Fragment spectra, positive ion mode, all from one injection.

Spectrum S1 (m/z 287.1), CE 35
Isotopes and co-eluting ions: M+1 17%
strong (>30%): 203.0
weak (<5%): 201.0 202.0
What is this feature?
Tentative composition C16H15O5+. Likely class: Coumarins and derivatives. This scan alone may not settle the call. Estimated probability 0.88. Retention 4653 s.
Structure candidates for C16H14O5 [M+H]+, most likely first: Oxypeucedanin, CC1(C)OC1COc1c2ccoc2cc2oc(=O)ccc12 0.21; Pabulenol, C=C(C)C(O)COc1c2ccoc2cc2oc(=O)ccc12 0.03; something else 0.76

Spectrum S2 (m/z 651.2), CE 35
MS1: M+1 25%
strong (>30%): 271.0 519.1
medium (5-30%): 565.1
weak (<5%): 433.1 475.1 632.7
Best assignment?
Tentative composition C29H31O17+. The call may need more than this one scan. Estimated probability 0.81. Retention 4653 s.

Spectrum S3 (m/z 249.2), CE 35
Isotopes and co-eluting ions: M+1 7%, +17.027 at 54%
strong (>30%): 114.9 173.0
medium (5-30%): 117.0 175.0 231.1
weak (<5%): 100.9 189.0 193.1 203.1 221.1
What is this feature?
Tentative composition C13H29O4+. The call may need more than this one scan. Retention 4654 s.

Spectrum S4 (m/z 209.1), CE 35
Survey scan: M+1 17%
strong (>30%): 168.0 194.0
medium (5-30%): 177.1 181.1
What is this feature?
Composition C12H17O3+; not identified further. This scan alone may not settle the call. Retention 4665 s.

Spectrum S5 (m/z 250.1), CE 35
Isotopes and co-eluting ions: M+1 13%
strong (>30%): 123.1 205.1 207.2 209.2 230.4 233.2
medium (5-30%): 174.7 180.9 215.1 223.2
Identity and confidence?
Tentative composition C14H20NO3+. Another ion of the same compound would help confirm this. Retention 4673 s.

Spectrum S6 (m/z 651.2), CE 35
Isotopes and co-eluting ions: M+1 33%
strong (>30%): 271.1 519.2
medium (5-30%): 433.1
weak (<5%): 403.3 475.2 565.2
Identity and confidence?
Tentative composition C29H31O17+. The call may need more than this one scan. Estimated probability 0.83. Retention 4687 s.

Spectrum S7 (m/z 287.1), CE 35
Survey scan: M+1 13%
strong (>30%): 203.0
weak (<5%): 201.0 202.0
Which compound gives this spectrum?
Composition C16H15O5+; not identified further. This scan alone may not settle the call. Retention 4693 s.

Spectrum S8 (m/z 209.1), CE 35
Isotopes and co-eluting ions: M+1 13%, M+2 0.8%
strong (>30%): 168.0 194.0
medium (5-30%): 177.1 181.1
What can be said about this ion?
Composition C12H17O3+; not identified further. This scan alone may not settle the call. Retention 4699 s.

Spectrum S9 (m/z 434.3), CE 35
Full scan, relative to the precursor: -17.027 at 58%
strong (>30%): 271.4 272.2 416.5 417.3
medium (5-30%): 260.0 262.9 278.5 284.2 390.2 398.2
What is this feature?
Tentative composition C24H36NO6+. Another ion of the same compound would help confirm this. Retention 4702 s.

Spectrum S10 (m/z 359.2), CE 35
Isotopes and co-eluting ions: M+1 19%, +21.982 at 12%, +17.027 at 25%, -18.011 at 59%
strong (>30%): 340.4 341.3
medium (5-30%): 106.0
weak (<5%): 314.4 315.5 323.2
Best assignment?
Composition C22H31O4+; not identified further. This scan alone may not settle the call. Retention 4709 s.

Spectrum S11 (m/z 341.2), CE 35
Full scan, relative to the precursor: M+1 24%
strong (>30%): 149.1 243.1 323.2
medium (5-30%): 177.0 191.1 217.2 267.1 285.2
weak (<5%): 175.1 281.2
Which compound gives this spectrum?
Tentative composition C22H29O3+. Another ion of the same compound would help confirm this. Retention 4709 s.

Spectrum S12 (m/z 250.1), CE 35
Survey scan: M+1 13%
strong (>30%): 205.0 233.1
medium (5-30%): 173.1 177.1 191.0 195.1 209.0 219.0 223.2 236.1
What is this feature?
Tentative composition C14H20NO3+. This scan alone may not settle the call. Retention 4709 s.

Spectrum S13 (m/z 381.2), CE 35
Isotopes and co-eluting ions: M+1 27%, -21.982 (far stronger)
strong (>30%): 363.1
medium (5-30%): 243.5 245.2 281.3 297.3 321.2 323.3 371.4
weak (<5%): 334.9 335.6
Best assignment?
Composition C22H30NaO4+; not identified further. Another ion of the same compound would help confirm this. Retention 4716 s.

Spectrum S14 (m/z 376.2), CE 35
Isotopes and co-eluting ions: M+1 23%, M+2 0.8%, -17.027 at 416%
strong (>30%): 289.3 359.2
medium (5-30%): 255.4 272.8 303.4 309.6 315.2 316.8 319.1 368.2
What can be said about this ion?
Composition C22H34NO4+; not identified further. Another ion of the same compound would help confirm this. Retention 4720 s.

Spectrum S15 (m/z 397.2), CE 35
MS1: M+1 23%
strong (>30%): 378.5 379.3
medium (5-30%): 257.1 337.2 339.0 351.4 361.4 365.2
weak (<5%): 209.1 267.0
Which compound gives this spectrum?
Composition C22H30KO4+; not identified further. Another ion of the same compound would help confirm this. Retention 4723 s.

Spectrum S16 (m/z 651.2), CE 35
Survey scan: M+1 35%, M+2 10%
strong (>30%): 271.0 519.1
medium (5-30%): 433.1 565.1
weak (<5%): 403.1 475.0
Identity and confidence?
Composition C29H31O17+; not identified further. This scan alone may not settle the call. Retention 4728 s.

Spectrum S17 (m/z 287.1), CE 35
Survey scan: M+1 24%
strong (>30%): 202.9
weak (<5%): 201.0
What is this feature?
Composition C16H15O5+; not identified further. This scan alone may not settle the call. Retention 4730 s.

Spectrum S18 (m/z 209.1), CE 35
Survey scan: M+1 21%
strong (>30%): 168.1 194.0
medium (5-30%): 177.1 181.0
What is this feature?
Composition C12H17O3+; not identified further. This scan alone may not settle the call. Retention 4732 s.

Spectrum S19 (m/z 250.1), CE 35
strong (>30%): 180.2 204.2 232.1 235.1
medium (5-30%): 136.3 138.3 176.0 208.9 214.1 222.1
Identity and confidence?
Tentative composition C14H20NO3+. Another ion of the same compound would help confirm this. Retention 4736 s.

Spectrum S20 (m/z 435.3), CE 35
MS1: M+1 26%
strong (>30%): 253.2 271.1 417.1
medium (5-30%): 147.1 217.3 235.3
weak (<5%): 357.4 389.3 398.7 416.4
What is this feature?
Tentative composition C25H39O6+. The call may need more than this one scan. Retention 4738 s.

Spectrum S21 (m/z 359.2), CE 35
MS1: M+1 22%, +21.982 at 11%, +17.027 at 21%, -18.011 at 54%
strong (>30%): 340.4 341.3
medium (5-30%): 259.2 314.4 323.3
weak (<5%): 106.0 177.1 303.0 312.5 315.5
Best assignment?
Composition C22H31O4+; not identified further. This scan alone may not settle the call. Retention 4742 s.

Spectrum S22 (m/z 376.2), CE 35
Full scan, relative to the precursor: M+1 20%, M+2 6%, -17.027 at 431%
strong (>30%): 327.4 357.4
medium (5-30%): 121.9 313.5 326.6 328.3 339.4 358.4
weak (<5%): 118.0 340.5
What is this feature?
Composition C22H34NO4+; not identified further. Another ion of the same compound would help confirm this. Retention 4745 s.

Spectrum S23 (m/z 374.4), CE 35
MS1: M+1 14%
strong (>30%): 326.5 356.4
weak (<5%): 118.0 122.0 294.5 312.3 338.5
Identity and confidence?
Composition C22H48NO3+; not identified further. This scan alone may not settle the call. Retention 4746 s.

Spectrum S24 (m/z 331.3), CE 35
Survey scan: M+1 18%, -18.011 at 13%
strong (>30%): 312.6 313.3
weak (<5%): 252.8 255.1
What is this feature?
Tentative composition C19H39O4+. This scan alone may not settle the call. Retention 4758 s.

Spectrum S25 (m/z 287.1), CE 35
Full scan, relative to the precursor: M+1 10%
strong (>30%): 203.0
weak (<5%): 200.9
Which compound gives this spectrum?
Tentative composition C16H15O5+. This scan alone may not settle the call. Retention 4762 s.

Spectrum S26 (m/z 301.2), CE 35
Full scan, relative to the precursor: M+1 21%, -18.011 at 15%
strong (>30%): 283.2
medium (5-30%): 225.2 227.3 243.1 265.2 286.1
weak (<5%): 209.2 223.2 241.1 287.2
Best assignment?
Tentative composition C20H29O2+. This scan alone may not settle the call. Retention 4770 s.

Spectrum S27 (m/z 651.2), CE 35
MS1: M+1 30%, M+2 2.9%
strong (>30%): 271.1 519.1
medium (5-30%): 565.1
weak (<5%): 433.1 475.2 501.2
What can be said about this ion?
Composition C29H31O17+; not identified further. This scan alone may not settle the call. Retention 4770 s.

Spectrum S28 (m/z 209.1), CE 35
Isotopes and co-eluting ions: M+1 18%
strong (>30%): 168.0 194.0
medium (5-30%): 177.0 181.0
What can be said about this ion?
Tentative composition C12H17O3+. The call may need more than this one scan. Retention 4772 s.

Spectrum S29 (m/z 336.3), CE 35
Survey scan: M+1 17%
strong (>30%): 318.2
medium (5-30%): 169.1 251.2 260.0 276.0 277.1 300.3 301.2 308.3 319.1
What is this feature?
Tentative composition C20H34NO3+. This scan alone may not settle the call. Retention 4775 s.

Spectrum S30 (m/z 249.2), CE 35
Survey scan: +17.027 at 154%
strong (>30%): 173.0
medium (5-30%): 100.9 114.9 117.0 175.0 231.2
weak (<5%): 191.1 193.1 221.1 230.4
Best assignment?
Tentative composition C13H29O4+. The call may need more than this one scan. Retention 4781 s.

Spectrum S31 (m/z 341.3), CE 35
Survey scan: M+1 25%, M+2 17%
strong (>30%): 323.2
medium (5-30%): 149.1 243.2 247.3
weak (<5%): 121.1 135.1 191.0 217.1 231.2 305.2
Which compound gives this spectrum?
Tentative composition C20H37O2S+. This scan alone may not settle the call. Retention 4782 s.

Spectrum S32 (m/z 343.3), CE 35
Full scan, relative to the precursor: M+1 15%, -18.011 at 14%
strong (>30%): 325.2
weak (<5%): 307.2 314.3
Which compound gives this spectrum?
Tentative composition C20H39O2S+. The call may need more than this one scan. Retention 4783 s.

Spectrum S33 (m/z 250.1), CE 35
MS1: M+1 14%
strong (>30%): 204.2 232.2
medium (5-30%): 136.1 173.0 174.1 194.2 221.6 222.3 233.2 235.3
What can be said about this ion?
Tentative composition C14H20NO3+. Another ion of the same compound would help confirm this. Retention 4792 s.

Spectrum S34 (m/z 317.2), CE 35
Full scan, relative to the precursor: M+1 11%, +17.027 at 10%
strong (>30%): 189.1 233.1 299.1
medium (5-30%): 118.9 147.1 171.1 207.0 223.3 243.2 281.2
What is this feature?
Tentative composition C20H29O3+. The call may need more than this one scan. Retention 4796 s.

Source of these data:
Listed for the study as a whole: Petroselinum crispum, blank sample
Acquired on: LTQ-FT (Thermo Fisher Scientific)
Sample: cultivar: Paramount; organism: Petroselinum crispum; tissue: shoot
Title: LC-MS analysis of parsley
